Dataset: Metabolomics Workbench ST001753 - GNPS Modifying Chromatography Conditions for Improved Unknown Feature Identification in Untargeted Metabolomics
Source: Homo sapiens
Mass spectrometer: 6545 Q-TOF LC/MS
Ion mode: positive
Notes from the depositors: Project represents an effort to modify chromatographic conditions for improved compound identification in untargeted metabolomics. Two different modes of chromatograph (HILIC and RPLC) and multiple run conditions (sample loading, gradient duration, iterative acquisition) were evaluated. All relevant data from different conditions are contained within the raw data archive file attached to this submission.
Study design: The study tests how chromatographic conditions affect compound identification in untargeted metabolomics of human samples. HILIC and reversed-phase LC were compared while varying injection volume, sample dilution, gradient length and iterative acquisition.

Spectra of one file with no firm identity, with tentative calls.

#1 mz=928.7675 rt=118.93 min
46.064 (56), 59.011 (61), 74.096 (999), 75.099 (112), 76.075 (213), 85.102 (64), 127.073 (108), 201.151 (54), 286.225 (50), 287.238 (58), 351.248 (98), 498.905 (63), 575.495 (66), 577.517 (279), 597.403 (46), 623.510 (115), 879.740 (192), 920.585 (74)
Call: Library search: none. No confident formula. By mass alone: 76.075 C3H10NO+, 74.096 C4H12N+, 46.064 C2H8N+.

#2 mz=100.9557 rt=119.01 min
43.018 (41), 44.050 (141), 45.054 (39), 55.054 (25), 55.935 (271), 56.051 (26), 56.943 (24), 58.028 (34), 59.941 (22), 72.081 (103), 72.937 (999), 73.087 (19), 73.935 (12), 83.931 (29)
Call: Reads as inorganic or metal-containing ion.

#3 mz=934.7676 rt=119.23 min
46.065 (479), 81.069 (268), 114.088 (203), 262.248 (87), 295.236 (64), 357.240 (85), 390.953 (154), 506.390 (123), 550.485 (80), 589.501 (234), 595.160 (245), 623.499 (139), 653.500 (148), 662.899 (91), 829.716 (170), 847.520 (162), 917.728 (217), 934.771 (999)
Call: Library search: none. No confident formula. By mass alone: 81.069 C6H9+, 46.065 C2H8N+.

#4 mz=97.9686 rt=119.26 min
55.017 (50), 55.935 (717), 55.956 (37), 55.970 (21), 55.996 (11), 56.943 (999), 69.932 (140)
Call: Reads as inorganic or metal-containing ion.

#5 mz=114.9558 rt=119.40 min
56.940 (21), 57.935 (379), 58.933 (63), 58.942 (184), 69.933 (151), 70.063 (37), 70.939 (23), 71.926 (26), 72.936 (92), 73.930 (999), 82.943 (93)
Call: Reads as inorganic or metal-containing ion.

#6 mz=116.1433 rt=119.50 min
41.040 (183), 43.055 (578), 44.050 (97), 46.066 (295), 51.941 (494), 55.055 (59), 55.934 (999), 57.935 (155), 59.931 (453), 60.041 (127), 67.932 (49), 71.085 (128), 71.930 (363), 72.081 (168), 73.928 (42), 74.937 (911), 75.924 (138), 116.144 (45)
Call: C7H18N+; most likely C7H17N as [M+H]+. No structure assigned. Much of the strong signal is not assigned to this ion.

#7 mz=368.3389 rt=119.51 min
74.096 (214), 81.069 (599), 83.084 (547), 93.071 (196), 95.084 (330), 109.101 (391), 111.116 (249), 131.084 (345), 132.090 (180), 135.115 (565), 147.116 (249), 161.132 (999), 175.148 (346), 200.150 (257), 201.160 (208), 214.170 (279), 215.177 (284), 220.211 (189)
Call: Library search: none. No confident formula. By mass alone: 147.116 C11H15+, 111.116 C8H15+, 109.101 C8H13+, 93.071 C7H9+, 83.084 C6H11+, 81.069 C6H9+, 74.096 C4H12N+.

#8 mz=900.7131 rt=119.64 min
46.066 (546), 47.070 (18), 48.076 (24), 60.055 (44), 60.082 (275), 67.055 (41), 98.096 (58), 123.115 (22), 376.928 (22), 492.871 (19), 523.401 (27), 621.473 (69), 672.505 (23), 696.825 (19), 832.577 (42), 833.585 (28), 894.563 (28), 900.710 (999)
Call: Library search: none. No confident formula. By mass alone: 98.096 C6H12N+, 67.055 C5H7+, 60.082 C3H10N+, 46.066 C2H8N+.

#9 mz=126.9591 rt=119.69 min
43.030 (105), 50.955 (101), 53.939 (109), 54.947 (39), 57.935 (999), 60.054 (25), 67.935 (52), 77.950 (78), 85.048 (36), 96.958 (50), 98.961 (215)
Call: Reads as inorganic or metal-containing ion.

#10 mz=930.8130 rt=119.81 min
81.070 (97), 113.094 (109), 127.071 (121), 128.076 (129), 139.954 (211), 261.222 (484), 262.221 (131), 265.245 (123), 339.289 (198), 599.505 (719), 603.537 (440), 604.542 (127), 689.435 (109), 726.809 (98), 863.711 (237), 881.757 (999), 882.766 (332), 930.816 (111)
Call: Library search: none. No confident formula. By mass alone: 81.070 C6H9+.

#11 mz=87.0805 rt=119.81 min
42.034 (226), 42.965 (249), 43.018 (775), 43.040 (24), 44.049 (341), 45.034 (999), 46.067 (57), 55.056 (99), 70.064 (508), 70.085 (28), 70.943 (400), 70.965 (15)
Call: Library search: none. No confident formula. Losses from the precursor: C3H6 to 45.034. By mass alone: 45.034 C2H5O+, 44.049 C2H6N+, 43.018 C2H3O+, 42.034 C2H4N+.

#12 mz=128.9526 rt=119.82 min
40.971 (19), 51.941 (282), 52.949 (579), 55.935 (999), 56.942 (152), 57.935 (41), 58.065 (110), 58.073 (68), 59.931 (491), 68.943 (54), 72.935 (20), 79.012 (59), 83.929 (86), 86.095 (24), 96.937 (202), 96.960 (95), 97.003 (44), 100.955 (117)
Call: Reads as inorganic or metal-containing ion.

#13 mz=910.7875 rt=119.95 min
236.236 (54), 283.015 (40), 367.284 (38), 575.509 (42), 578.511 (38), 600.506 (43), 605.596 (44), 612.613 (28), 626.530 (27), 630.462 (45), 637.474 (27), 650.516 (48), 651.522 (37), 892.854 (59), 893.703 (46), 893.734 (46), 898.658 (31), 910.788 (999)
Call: Ion formula probably C58H104NO6+. This scan alone may not settle the call.

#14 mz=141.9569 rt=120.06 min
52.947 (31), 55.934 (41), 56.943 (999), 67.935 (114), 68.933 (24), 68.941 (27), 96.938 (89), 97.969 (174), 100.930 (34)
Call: Reads as inorganic or metal-containing ion.

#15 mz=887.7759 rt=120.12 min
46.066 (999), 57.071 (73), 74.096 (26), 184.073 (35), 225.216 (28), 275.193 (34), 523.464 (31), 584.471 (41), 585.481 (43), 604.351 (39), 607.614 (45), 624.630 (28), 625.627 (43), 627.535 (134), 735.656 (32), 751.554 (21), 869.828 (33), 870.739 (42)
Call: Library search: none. No confident formula. By mass alone: 57.071 C4H9+, 46.066 C2H8N+.

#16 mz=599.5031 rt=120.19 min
55.054 (171, C4H7+), 60.082 (104), 67.053 (91, C5H7+), 69.070 (49, C5H9+), 83.084 (54), 93.069 (45, C7H9+), 95.085 (128, C7H11+), 107.085 (144, C8H11+), 109.101 (124, C8H13+), 119.086 (56, C9H11+), 123.115 (104), 124.122 (91), 137.130 (90), 161.130 (147), 263.238 (104, C18H31O+), 321.241 (42, C20H33O3+), 337.270 (48), 599.499 (999, C39H67O4+ (precursor))
Call: Ion formula probably C39H67O4+.

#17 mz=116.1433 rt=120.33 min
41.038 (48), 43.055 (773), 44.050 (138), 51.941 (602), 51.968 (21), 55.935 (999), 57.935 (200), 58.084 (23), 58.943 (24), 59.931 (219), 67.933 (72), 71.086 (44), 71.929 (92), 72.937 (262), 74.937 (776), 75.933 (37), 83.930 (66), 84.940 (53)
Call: C7H18N+; most likely C7H17N as [M+H]+. No structure assigned. Much of the strong signal is not assigned to this ion.

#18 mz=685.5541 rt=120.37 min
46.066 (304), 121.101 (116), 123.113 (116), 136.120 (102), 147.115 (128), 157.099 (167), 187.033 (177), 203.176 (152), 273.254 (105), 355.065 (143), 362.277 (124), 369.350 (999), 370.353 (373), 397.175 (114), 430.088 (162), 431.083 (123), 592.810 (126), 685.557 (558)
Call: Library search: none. No confident formula. By mass alone: 121.101 C9H13+, 46.066 C2H8N+.

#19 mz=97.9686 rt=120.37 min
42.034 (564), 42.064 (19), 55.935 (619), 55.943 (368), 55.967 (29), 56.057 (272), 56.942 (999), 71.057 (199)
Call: Reads as inorganic or metal-containing ion. This scan alone may not settle the call.

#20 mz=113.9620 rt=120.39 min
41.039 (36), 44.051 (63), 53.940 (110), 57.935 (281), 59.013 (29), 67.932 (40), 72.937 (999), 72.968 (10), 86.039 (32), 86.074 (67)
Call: Reads as inorganic or metal-containing ion.

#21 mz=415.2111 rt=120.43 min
64.977 (218), 69.034 (41, C4H5O+), 74.096 (141), 87.043 (59, C4H7O2+), 90.976 (39), 119.086 (999, C9H11+), 135.080 (109, C9H11O+), 145.101 (67, C11H13+), 210.907 (29), 220.932 (41), 232.879 (39), 262.923 (54), 268.915 (56), 278.897 (45), 294.808 (98), 308.820 (50), 354.817 (26), 397.222 (37)
Call: Ion formula probably C24H31O6+.
Structure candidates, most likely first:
  17% Dimethyldibenzylidene sorbitol, Cc1ccc(C2OC3COC(c4ccc(C)c(C)c4)OC3C(C(O)CO)O2)cc1C as [M+H]+
  11% CCc1ccc(C2OC3COC(c4ccc(CC)cc4)OC3C(C(O)CO)O2)cc1 as [M+H]+
  5% Schizandrin, COc1cc2c(c(OC)c1OC)-c1c(cc(OC)c(OC)c1OC)CC(C)(O)C(C)C2 as [M+H-H2O]+
  67% something else

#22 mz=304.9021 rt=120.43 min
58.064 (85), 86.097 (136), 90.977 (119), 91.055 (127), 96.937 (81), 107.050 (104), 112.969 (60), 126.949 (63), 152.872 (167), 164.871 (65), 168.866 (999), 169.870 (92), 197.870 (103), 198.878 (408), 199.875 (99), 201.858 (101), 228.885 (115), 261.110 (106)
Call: Reads as inorganic or metal-containing ion.

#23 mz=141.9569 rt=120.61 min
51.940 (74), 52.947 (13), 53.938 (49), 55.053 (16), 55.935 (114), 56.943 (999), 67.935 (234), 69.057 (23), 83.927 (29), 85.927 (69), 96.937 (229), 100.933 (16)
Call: Reads as inorganic or metal-containing ion. This scan alone may not settle the call.

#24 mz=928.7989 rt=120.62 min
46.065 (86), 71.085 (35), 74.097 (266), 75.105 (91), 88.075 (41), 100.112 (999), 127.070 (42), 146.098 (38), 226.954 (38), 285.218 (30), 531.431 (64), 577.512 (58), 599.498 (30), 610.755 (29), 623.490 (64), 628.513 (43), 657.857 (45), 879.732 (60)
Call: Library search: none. No confident formula. By mass alone: 100.112 C6H14N+, 74.097 C4H12N+, 46.065 C2H8N+.

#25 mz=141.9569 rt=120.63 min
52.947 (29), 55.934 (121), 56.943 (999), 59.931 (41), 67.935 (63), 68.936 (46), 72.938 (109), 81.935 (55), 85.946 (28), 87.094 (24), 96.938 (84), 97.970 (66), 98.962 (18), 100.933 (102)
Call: Reads as inorganic or metal-containing ion.
